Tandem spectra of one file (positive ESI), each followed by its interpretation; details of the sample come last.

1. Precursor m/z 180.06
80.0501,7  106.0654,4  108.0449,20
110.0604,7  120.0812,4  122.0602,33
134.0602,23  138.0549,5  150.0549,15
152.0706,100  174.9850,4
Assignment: Small ions: 80.0501 C5H6N+. tR 2.4 min.

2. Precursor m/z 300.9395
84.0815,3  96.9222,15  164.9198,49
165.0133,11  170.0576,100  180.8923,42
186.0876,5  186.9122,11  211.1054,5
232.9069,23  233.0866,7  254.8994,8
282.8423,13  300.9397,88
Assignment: Likely inorganic or metal-containing ion. A better scan would help confirm this. (p = 0.70). tR 0.5 min.

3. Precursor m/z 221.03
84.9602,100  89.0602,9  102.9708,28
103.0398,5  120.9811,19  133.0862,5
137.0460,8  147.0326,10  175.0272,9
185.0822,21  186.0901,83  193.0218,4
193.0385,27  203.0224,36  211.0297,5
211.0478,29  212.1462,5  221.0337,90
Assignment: Unknown. tR 1.5 min.

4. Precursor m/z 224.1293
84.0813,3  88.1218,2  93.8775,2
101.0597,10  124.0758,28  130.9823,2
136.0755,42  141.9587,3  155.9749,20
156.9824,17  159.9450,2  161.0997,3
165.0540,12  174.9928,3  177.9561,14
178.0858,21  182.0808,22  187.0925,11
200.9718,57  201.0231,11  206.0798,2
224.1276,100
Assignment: Small ions: 124.0758 C7H10NO+, 84.0813 C5H10N+. tR 2.1 min.

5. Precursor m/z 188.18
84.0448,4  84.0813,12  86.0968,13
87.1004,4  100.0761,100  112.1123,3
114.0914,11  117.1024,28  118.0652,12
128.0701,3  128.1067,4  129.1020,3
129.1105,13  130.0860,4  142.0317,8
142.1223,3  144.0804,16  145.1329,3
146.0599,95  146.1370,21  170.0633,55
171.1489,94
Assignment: Unassigned. tR 1.5 min.

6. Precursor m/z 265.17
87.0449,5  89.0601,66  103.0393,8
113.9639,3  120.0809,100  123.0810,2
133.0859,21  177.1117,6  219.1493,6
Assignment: Small ions: 120.0809 C8H10N+, 89.0601 C4H9O2+. Commonly read as 120.0809 (phenylalanine immonium), 89.0601 (polyethylene glycol unit), though other structures fit. tR 2.5 min.

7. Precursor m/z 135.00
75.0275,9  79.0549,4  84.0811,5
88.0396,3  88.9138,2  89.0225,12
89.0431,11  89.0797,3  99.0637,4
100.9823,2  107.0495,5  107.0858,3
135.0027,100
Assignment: No annotation. tR 0.6 min.

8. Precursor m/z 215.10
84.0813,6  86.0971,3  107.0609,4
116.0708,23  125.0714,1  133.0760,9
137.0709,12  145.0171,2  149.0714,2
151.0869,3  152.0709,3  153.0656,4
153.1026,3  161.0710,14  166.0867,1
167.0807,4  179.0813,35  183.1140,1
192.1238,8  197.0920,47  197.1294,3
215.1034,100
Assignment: Small ions: 116.0708 C5H10NO2+, 86.0971 C5H12N+, 84.0813 C5H10N+. tR 0.7 min.

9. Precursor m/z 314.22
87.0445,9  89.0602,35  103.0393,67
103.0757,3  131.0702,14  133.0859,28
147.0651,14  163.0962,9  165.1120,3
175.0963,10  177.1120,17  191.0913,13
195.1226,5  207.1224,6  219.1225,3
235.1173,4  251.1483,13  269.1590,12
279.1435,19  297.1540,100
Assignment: Small ions: 103.0393 C4H7O3+, 89.0602 C4H9O2+, 87.0445 C4H7O2+. Commonly read as 89.0602 (polyethylene glycol unit), though other structures fit. tR 2.2 min.

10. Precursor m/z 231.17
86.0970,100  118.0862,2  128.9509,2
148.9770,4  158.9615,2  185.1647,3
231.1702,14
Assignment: Small ions: 86.0970 C5H12N+. Commonly read as 86.0970 (leucine or isoleucine immonium), though other structures fit. tR 1.4 min.

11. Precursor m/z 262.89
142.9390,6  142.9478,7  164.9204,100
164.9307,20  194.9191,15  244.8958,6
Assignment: Likely inorganic or metal-containing ion. (p = 0.65). tR 0.5 min.

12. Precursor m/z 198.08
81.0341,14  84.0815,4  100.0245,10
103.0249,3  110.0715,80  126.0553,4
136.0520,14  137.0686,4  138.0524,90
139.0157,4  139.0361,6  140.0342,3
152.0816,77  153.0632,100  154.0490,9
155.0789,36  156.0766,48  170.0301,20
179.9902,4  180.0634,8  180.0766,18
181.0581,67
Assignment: No confident match or formula. tR 0.6 min.

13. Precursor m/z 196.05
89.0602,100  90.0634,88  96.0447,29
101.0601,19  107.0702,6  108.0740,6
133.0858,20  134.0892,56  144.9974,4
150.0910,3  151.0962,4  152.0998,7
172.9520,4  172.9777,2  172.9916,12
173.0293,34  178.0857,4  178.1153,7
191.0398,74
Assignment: Small ions: 107.0702 C4H11O3+, 89.0602 C4H9O2+. Commonly read as 89.0602 (polyethylene glycol unit), though other structures fit. tR 0.9 min.

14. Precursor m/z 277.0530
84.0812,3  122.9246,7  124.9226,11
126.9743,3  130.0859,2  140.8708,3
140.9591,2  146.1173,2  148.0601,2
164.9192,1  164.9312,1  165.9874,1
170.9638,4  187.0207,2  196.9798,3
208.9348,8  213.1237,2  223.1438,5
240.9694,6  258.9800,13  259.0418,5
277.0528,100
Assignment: Unassigned. tR 0.5 min.

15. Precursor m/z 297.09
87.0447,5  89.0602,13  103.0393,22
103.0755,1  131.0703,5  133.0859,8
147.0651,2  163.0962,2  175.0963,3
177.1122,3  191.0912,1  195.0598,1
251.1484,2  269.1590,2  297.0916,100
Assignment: Small ions: 103.0393 C4H7O3+, 89.0602 C4H9O2+, 87.0447 C4H7O2+. Commonly read as 89.0602 (polyethylene glycol unit), though other structures fit. tR 2.0 min.

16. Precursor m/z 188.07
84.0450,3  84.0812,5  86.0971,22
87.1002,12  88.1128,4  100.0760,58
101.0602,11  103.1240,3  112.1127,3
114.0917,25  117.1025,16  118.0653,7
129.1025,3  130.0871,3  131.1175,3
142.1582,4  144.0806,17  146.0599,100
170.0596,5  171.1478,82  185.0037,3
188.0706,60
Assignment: Small ions: 144.0806 C10H10N+, 118.0653 C8H8N+, 114.0917 C6H12NO+, 100.0760 C5H10NO+. tR 2.2 min.

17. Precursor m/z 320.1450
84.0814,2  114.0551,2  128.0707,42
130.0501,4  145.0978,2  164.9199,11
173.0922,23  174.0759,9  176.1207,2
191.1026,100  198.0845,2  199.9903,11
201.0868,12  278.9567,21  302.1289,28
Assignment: Small ions: 173.0922 C7H13N2O3+. tR 0.5 min.

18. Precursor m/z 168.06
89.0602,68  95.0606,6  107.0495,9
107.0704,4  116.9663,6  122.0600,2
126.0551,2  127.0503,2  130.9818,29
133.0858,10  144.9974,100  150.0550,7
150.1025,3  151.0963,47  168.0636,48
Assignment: Small ions: 107.0495 C7H7O+, 95.0606 C5H7N2+. tR 0.8 min.

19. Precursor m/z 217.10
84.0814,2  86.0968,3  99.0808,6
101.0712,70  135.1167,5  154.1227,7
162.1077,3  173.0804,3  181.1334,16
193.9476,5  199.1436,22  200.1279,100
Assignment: Small ions: 135.1167 C10H15+, 101.0712 C4H9N2O+, 99.0808 C6H11O+. tR 2.2 min.

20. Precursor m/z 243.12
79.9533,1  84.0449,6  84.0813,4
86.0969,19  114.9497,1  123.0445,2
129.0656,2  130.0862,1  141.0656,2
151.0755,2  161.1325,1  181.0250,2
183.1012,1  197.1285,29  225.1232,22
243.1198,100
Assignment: No confident match or formula. tR 2.7 min.

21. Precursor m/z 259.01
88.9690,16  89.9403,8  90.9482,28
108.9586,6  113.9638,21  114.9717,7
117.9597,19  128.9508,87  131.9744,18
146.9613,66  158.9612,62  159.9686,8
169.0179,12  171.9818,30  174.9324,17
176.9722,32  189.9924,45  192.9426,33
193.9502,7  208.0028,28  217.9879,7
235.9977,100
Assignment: Likely inorganic or metal-containing ion. (p = 0.65). tR 1.5 min.

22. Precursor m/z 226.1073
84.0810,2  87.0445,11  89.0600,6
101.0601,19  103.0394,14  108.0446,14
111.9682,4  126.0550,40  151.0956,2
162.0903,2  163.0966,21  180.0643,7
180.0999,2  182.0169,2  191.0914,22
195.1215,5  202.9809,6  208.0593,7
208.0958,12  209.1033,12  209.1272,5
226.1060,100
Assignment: Small ions: 108.0446 C6H6NO+, 103.0394 C4H7O3+, 101.0601 C5H9O2+, 89.0600 C4H9O2+, 87.0445 C4H7O2+, 84.0810 C5H10N+. Commonly read as 89.0600 (polyethylene glycol unit), though other structures fit. tR 0.8 min.

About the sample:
Organism: Homo sapiens
Instrument: Q Exactive
Run details: material: feces; method: Q Exactive
Project: AMG SeedGrant
Repository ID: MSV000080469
